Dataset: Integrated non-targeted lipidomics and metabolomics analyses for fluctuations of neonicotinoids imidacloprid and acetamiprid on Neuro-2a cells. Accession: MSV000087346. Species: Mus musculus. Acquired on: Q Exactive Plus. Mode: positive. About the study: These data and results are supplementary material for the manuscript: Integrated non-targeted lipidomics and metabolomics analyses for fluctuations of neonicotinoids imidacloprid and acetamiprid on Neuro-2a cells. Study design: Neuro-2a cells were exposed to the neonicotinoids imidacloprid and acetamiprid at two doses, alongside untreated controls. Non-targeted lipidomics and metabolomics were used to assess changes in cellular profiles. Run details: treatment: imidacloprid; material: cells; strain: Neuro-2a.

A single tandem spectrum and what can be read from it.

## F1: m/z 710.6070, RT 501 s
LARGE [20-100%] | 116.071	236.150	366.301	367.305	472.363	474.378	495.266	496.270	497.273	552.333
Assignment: Low-mass fragments fit 116.071 C5H10NO2+.
